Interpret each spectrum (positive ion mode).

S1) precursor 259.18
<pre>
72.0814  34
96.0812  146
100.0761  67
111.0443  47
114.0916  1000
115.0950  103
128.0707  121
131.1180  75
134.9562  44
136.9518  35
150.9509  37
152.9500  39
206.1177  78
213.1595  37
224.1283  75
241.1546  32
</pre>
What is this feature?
Small ions: 131.1180 C6H15N2O+, 114.0916 C6H12NO+, 100.0761 C5H10NO+, 96.0812 C6H10N+. tR 1.0 min.

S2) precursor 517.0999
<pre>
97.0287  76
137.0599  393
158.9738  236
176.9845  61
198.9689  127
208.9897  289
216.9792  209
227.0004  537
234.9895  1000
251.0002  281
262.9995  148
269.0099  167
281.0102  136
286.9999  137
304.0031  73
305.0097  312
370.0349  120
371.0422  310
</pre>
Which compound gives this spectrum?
Small ions: 97.0287 C5H5O2+. tR 1.1 min.

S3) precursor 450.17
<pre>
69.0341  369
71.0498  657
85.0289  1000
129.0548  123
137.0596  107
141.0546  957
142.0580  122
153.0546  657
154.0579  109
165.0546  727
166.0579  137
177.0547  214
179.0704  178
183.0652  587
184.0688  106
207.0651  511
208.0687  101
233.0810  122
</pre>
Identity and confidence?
Ion formula probably C19H29O12+. The selected precursor is its M+1 isotope peak. Estimated probability 0.67. tR 1.1 min.

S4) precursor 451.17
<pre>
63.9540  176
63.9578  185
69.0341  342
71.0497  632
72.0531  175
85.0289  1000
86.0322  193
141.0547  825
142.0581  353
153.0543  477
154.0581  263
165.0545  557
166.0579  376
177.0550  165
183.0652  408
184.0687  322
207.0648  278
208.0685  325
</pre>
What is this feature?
Small ions: 141.0547 C7H9O3+, 85.0289 C4H5O2+, 71.0497 C4H7O+, 69.0341 C4H5O+. tR 1.1 min.

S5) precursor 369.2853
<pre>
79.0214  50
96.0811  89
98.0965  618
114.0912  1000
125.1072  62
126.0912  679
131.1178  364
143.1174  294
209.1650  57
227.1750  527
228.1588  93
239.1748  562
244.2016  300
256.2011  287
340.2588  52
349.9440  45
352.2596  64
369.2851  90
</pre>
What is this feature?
Small ions: 131.1178 C6H15N2O+, 126.0912 C7H12NO+, 125.1072 C7H13N2+, 114.0912 C6H12NO+, 98.0965 C6H12N+, 96.0811 C6H10N+. tR 1.2 min.

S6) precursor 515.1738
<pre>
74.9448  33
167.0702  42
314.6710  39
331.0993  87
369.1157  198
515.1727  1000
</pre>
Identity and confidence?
Unknown. tR 1.5 min.

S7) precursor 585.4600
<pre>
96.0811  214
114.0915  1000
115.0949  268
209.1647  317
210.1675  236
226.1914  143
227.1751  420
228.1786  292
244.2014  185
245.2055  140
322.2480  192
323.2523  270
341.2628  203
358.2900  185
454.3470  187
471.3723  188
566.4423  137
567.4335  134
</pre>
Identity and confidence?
Small ions: 114.0915 C6H12NO+, 96.0811 C6H10N+. tR 1.6 min.

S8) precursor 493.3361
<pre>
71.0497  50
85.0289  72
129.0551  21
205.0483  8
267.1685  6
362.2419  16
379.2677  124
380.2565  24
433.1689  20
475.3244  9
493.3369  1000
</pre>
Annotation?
Small ions: 129.0551 C6H9O3+, 85.0289 C4H5O2+, 71.0497 C4H7O+. tR 1.7 min.

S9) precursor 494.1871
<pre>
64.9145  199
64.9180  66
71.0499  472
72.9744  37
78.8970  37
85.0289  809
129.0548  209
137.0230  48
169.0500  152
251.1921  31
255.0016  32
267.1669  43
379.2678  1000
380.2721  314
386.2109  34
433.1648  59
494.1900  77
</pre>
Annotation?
Small ions: 169.0500 C8H9O4+, 129.0548 C6H9O3+, 85.0289 C4H5O2+. tR 1.7 min.

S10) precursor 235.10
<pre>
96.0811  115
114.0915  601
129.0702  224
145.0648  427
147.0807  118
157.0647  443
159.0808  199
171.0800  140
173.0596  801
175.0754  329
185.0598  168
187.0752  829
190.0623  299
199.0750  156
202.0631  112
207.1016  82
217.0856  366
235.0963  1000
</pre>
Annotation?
Small ions: 129.0702 C10H9+, 96.0811 C6H10N+. tR 1.7 min.

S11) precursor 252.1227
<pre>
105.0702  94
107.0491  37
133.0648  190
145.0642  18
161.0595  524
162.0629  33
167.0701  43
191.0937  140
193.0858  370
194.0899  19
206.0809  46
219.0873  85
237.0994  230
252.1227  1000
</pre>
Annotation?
Small ions: 107.0491 C7H7O+, 105.0702 C8H9+. tR 2.0 min.

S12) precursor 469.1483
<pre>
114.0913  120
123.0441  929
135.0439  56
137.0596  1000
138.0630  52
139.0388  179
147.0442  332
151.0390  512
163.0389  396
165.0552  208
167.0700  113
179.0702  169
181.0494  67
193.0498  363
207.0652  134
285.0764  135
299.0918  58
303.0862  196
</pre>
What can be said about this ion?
Small ions: 139.0388 C7H7O3+, 123.0441 C7H7O2+, 114.0913 C6H12NO+. tR 2.0 min.

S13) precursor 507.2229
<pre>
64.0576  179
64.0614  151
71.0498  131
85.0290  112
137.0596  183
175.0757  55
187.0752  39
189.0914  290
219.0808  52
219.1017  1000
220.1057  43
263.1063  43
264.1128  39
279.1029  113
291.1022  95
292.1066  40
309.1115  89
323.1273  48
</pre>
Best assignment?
Small ions: 85.0290 C4H5O2+, 71.0498 C4H7O+. tR 2.1 min.

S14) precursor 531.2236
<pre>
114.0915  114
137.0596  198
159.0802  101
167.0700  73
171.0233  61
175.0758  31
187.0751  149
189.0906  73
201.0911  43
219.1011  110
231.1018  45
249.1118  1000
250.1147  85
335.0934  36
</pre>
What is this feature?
Small ions: 159.0802 C11H11O+, 114.0915 C6H12NO+. tR 2.1 min.

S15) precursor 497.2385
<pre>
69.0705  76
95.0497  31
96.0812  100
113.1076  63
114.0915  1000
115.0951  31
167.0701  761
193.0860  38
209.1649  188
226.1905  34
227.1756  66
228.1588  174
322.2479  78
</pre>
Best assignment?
Small ions: 114.0915 C6H12NO+, 113.1076 C6H13N2+, 96.0812 C6H10N+, 69.0705 C5H9+. tR 2.7 min.

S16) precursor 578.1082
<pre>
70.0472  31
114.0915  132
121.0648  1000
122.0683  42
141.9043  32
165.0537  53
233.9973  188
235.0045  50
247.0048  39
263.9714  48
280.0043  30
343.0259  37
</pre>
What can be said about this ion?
Small ions: 121.0648 C8H9O+, 114.0915 C6H12NO+. tR 2.8 min.

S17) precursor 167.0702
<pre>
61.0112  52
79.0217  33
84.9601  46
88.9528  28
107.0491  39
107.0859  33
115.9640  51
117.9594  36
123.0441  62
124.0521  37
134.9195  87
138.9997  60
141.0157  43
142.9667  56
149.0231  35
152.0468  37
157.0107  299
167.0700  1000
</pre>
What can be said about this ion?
Small ions: 123.0441 C7H7O2+, 107.0859 C8H11+, 107.0491 C7H7O+. tR 2.8 min.

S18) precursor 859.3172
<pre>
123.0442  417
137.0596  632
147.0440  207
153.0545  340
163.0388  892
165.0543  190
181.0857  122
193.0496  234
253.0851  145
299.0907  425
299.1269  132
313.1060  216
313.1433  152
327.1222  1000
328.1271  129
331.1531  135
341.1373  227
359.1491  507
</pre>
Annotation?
Small ions: 153.0545 C8H9O3+, 123.0442 C7H7O2+. tR 2.9 min.

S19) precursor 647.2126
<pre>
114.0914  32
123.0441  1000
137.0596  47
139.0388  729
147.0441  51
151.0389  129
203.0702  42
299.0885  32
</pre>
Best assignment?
Small ions: 139.0388 C7H7O3+, 123.0441 C7H7O2+. tR 3.0 min.

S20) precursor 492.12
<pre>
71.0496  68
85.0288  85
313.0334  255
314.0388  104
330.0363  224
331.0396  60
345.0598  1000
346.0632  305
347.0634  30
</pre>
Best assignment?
Ion C23H23O12+, likely [M+H]+ of C23H22O12; structure open. The selected precursor is its M+1 isotope peak. Estimated probability 0.70. tR 3.2 min.

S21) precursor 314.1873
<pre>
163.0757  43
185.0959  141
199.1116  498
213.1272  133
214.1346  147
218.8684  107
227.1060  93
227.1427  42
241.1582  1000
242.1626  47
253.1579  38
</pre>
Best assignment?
No annotation. tR 3.7 min.

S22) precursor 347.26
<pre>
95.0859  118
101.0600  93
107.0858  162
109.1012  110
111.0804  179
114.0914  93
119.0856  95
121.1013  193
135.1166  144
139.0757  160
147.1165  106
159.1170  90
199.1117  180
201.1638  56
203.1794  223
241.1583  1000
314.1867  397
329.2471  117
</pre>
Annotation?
Small ions: 159.1170 C12H15+, 139.0757 C8H11O2+, 119.0856 C9H11+, 114.0914 C6H12NO+, 111.0804 C7H11O+, 109.1012 C8H13+, 107.0858 C8H11+, 101.0600 C5H9O2+, 95.0859 C7H11+. tR 3.7 min.

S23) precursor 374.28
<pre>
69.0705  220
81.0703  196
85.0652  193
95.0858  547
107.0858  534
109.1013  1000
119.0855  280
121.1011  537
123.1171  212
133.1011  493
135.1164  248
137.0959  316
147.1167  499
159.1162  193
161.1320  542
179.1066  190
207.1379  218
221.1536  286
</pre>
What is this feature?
Small ions: 147.1167 C11H15+, 137.0959 C9H13O+, 133.1011 C10H13+, 123.1171 C9H15+, 119.0855 C9H11+, 109.1013 C8H13+, 107.0858 C8H11+, 95.0858 C7H11+, 85.0652 C5H9O+, 81.0703 C6H9+, 69.0705 C5H9+. tR 4.0 min.

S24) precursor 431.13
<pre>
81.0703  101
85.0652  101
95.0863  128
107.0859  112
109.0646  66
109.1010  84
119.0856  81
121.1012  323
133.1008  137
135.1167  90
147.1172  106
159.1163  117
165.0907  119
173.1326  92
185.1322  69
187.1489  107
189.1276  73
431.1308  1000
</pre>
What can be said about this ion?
Small ions: 173.1326 C13H17+, 147.1172 C11H15+, 133.1008 C10H13+, 119.0856 C9H11+, 109.1010 C8H13+, 109.0646 C7H9O+, 107.0859 C8H11+, 95.0863 C7H11+, 85.0652 C5H9O+, 81.0703 C6H9+. tR 4.1 min.

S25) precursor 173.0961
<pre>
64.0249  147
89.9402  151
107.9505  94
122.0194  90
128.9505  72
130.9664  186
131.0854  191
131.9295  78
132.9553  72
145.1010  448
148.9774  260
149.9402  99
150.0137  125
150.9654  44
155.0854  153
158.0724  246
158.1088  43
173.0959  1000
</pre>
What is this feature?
Small ions: 155.0854 C12H11+, 145.1010 C11H13+, 131.0854 C10H11+. tR 4.4 min.

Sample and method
Sample origin: Euphorbiaceae
Acquired on: Q-Exactive Plus
Preparation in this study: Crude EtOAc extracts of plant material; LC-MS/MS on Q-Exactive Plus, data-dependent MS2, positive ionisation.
Extract: ethyl acetate
Setting: New Caledonia
Method: Q-Exactive Plus, ddMS2, positive mode
Material: plant crude extract
Title: New Caledonian Euphorbiaceae part2
